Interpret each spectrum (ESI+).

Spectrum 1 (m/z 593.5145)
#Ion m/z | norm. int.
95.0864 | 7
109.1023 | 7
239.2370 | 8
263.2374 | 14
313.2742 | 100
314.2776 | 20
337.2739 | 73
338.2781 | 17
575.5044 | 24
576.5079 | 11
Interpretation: Tentative composition C37H69O5+. It comes off at 637 s.
Peak formulas, by exact mass: 575.5044 = C37H67O4+ (loss of H2O); 337.2739 = C21H37O3+; 313.2742 = C19H37O3+; 263.2374 = C18H31O+; 239.2370 = C16H31O+; 109.1023 = C8H13+; 95.0864 = C7H11+

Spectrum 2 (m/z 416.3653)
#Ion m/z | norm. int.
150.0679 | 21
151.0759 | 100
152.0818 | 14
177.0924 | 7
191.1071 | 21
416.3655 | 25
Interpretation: Fragments with one fitting formula: 151.0759 C9H11O2+. Ranked ion formulas (unconfirmed): C24H51NO2P+ 0.09. It comes off at 652 s.

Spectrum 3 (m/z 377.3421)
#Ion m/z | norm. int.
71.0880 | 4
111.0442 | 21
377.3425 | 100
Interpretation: Ion C25H45O2+, likely [M+H]+ of C25H44O2; structure open. Estimated probability 0.75. It comes off at 606 s.
Chance of each structure for C25H44O2 [M+H]+: 4-nonadecoxyphenol, CCCCCCCCCCCCCCCCCCCOc1ccc(O)cc1 (9%); 3-nonadecoxyphenol, CCCCCCCCCCCCCCCCCCCOc1cccc(O)c1 (5%); none of these (86%)
Peak formulas, by exact mass: 377.3425 = precursor; 111.0442 = C6H7O2+

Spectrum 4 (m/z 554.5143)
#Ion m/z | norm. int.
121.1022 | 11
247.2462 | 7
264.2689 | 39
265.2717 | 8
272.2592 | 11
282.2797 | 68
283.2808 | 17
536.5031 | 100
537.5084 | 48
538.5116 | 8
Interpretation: Ion formula C34H68NO4+; adduct and structure open. It comes off at 607 s.

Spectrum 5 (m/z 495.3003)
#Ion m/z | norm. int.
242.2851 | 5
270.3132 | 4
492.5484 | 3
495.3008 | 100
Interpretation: Ion formula C29H45NaO3P+; adduct and structure open. Another ion of the same compound would help confirm this. It comes off at 588 s.

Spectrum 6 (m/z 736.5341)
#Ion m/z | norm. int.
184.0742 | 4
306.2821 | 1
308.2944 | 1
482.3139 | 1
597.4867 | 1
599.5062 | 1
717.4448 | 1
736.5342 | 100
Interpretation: Ranked ion formulas (unconfirmed): C40H75NNaO9+ 0.39. It comes off at 600 s.

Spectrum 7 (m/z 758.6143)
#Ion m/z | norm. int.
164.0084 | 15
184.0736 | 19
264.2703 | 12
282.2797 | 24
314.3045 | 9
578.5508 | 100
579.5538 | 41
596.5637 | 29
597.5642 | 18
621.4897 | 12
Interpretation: Tentatively the lipid HexCer 37:1;O3 (C43H83NO9, [M+H]+). Estimated probability 0.63. It comes off at 657 s.
Peak formulas, by exact mass: 597.5642 = C41H73O2+; 596.5637 = C37H74NO4+; 578.5508 = C37H72NO3+; 282.2797 = C18H36NO+; 264.2703 = C18H34N+; 184.0736 = C9H12O4+•

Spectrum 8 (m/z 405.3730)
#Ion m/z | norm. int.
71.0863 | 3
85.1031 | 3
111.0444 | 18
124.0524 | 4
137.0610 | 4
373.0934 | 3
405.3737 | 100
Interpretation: Likely 5-henicosylbenzene-1,3-diol, CCCCCCCCCCCCCCCCCCCCCc1cc(O)cc(O)c1 or a close isomer (C27H48O2, [M+H]+). Class: Phenols. Estimated probability 0.71. It comes off at 635 s.
Chance of each structure for C27H48O2 [M+H]+: 5-henicosylbenzene-1,3-diol, CCCCCCCCCCCCCCCCCCCCCc1cc(O)cc(O)c1 (71%); none of these (29%)
Peak formulas, by exact mass: 405.3737 = precursor; 137.0610 = C8H9O2+; 124.0524 = C7H8O2+•; 111.0444 = C6H7O2+; 71.0863 = C5H11+

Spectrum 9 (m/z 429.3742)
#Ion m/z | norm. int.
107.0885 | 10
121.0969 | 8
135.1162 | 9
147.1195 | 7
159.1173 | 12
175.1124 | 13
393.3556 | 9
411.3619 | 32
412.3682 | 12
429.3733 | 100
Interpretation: Ion formula C29H49O2+; adduct and structure open. A better scan would help confirm this. It comes off at 598 s.

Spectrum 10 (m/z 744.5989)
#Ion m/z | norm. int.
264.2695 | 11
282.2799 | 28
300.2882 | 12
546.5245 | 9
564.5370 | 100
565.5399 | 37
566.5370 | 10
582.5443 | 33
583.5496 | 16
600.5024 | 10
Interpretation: Tentatively the lipid HexCer 36:1;O3 (C42H81NO9, [M+H]+). A better scan would help confirm this. Estimated probability 0.52. It comes off at 645 s.
Peak formulas, by exact mass: 564.5370 = C36H70NO3+; 546.5245 = C36H68NO2+; 282.2799 = C18H36NO+; 264.2695 = C18H34N+

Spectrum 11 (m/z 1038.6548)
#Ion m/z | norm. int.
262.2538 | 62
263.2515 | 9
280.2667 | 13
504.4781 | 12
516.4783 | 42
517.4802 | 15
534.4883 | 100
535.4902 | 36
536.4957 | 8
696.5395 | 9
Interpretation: Ion C52H96NO19+, likely [M+H]+ of C52H95NO19; structure open. Much of the strong signal is not assigned to this ion. It comes off at 561 s.

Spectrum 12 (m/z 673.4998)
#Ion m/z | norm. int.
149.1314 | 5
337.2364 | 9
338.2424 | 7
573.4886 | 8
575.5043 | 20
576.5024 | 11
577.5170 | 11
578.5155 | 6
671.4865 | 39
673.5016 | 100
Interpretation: Tentative composition C39H70NaO7+. A better scan would help confirm this. It comes off at 603 s.

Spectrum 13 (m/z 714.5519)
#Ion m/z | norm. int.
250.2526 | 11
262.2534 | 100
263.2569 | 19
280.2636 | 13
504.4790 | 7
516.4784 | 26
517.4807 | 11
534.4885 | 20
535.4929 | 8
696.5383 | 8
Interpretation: Tentatively the lipid HexCer 34:2;O3 (C40H75NO9, [M+H]+). Estimated probability 0.53. It comes off at 596 s.
Peak formulas, by exact mass: 534.4885 = C34H64NO3+; 516.4784 = C34H62NO2+; 504.4790 = C33H62NO2+; 280.2636 = C18H34NO+; 262.2534 = C18H32N+

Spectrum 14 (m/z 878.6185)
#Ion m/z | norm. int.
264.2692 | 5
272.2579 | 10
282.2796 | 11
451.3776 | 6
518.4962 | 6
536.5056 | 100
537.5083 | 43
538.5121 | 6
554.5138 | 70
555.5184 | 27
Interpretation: Tentatively the lipid Hex2Cer 34:1;O3 (C46H87NO14, [M+H]+). Estimated probability 0.74. It comes off at 585 s.
Peak formulas, by exact mass: 554.5138 = C34H68NO4+; 536.5056 = C34H66NO3+; 518.4962 = C34H64NO2+; 282.2796 = C18H36NO+; 264.2692 = C18H34N+

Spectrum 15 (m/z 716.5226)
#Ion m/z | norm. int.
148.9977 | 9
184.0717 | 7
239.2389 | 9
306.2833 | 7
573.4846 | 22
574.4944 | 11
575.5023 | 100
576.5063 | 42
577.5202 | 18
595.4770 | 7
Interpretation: Ion formula C39H75NO8P+; adduct and structure open. A better scan would help confirm this. It comes off at 569 s.

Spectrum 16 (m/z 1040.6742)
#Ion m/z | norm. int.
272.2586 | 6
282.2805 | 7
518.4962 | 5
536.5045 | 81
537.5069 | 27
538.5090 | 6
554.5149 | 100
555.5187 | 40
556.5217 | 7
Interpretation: Tentative composition C52H98NO19+. Much of the strong signal is not assigned to this ion. It comes off at 571 s.

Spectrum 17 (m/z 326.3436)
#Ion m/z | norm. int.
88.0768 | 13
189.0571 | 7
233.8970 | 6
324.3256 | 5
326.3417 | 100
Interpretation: Tentative composition C21H44NO+. A better scan would help confirm this. It comes off at 583 s.

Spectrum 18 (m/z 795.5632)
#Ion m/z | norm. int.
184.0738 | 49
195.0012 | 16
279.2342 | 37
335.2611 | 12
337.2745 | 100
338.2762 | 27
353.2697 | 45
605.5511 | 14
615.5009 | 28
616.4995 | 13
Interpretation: Neutral losses: C6H12O6 to 615.5009. It comes off at 604 s.

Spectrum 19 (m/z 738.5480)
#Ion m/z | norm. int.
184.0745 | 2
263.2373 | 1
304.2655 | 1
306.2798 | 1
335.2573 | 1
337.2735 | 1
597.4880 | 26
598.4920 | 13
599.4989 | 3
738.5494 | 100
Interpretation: Tentatively the lipid HexCer 34:1;O3 (C40H77NO9, [M+Na]+). Another ion of the same compound would help confirm this. Estimated probability 0.68. It comes off at 608 s.
Peak formulas, by exact mass: 738.5494 = precursor; 335.2573 = C19H36NaO3+; 306.2798 = C20H36NO+; 304.2655 = C20H34NO+; 263.2373 = C18H31O+

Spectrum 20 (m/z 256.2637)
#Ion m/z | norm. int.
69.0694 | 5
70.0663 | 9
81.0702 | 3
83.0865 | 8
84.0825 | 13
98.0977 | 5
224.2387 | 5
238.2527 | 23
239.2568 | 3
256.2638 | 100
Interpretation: Ion C16H34NO+, likely [M+H]+ of C16H33NO; structure open. A better scan would help confirm this. Estimated probability 0.78. It comes off at 552 s.
Peak formulas, by exact mass: 256.2638 = precursor; 238.2527 = C16H32N+ (loss of H2O); 224.2387 = C15H30N+ (loss of CH4O); 83.0865 = C6H11+; 81.0702 = C6H9+; 70.0663 = C4H8N+; 69.0694 = C5H9+

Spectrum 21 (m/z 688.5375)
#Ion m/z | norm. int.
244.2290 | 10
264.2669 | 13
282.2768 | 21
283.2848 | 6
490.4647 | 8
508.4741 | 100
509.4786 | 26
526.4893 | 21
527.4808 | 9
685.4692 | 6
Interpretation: Tentatively the lipid HexCer 32:1;O3 (C38H73NO9, [M+H]+). A better scan would help confirm this. Estimated probability 0.58. It comes off at 574 s.
Peak formulas, by exact mass: 508.4741 = C32H62NO3+; 490.4647 = C32H60NO2+

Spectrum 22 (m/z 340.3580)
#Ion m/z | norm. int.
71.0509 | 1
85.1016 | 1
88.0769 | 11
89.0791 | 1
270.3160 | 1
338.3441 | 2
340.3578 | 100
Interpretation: Ion C22H46NO+, likely [M+H]+ of C22H45NO; structure open. A better scan would help confirm this. Estimated probability 0.91. It comes off at 601 s.
Chance of each structure for C22H45NO [M+H]+: N-octadecylbutanamide, CCCCCCCCCCCCCCCCCCNC(=O)CCC (32%); 4-octadecylmorpholine, CCCCCCCCCCCCCCCCCCN1CCOCC1 (4%); Docosanamide, CCCCCCCCCCCCCCCCCCCCCC(N)=O (3%); 2-methyl-N-octadecylpropanamide, CCCCCCCCCCCCCCCCCCNC(=O)C(C)C (3%); none of these (58%)
Peak formulas, by exact mass: 340.3578 = precursor; 270.3160 = C18H40N+ (loss of C4H6O); 88.0769 = C4H10NO+; 85.1016 = C6H13+

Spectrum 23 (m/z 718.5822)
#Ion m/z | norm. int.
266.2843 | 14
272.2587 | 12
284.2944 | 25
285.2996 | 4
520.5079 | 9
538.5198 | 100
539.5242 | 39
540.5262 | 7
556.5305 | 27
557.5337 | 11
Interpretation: Tentatively the lipid HexCer 34:0;O3 (C40H79NO9, [M+H]+). Estimated probability 0.57. It comes off at 631 s.
Peak formulas, by exact mass: 556.5305 = C34H70NO4+; 538.5198 = C34H68NO3+; 272.2587 = C16H34NO2+; 266.2843 = C18H36N+

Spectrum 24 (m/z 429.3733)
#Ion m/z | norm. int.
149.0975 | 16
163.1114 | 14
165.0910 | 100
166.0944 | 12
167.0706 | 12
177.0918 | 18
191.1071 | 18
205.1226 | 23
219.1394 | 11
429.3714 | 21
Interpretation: Tentative composition C29H49O2+. Estimated probability 0.58. It comes off at 640 s.
Chance of each structure: Cc1c(C)c2c(c(C)c1O)C=CC(C)(CCCC(C)CCCC(C)CCCC(C)C)O2 as [M+H]+ (30%); Tocopherylquinone, CC1=C(C)C(=O)C(CCC(C)(O)CCCC(C)CCCC(C)CCCC(C)C)=C(C)C1=O as [M+H-H2O]+ (7%); none of these (63%)
Peak formulas, by exact mass: 429.3714 = precursor; 219.1394 = C14H19O2+; 205.1226 = C13H17O2+; 191.1071 = C12H15O2+; 177.0918 = C11H13O2+; 165.0910 = C10H13O2+; 163.1114 = C11H15O+; 149.0975 = C10H13O+

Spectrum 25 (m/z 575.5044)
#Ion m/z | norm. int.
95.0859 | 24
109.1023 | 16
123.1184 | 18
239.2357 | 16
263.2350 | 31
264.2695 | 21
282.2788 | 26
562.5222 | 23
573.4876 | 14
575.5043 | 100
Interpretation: Tentative composition C37H67O4+. A better scan would help confirm this. It comes off at 638 s.

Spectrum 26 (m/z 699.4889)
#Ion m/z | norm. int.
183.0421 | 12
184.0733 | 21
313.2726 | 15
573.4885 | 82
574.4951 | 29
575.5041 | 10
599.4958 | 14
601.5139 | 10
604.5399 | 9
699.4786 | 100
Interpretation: Neutral losses: H3PO4 to 601.5139. It comes off at 572 s.

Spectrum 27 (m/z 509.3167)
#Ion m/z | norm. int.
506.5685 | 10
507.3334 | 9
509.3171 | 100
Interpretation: Ion formula C30H47NaO3P+; adduct and structure open. Another ion of the same compound would help confirm this. It comes off at 602 s.

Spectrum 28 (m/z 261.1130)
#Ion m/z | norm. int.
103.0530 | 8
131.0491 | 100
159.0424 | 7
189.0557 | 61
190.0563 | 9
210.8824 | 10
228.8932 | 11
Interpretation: [M+H]+ of C15H16O4; a weak lead is Isomeranzin, COc1ccc2ccc(=O)oc2c1CC(=O)C(C)C or something close to it. Class: Coumarins and derivatives. Estimated probability 0.55. It comes off at 647 s.
Chance of each structure: Meranzin, COc1ccc2ccc(=O)oc2c1CC(O)C(C)(C)O as [M+H-H2O]+ (13%); Isomeranzin, COc1ccc2ccc(=O)oc2c1CC(=O)C(C)C as [M+H]+ (9%); Meranzin, COc1ccc2ccc(=O)oc2c1CC1OC1(C)C as [M+H]+ (8%); none of these (70%)
Peak formulas, by exact mass: 189.0557 = C11H9O3+ (loss of C4H8O); 131.0491 = C9H7O+

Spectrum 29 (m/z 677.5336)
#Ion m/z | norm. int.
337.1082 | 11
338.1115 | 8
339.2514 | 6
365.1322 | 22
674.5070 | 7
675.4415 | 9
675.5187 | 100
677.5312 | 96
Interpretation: Ion formula C39H74NaO7+; adduct and structure open. A better scan would help confirm this. It comes off at 643 s.

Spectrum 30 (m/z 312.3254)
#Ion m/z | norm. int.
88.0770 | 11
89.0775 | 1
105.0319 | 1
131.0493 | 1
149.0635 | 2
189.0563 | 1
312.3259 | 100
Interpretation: Ion formula C20H42NO+; adduct and structure open. A better scan would help confirm this. It comes off at 564 s.

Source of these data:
Source given for the study: food metagenome
Acquired on: maXis
Run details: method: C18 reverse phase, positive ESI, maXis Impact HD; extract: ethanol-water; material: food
Dataset: GFOP - Food - Plate1-26;28
Tags: Food, Global FoodOmics, GFOP, Beverage
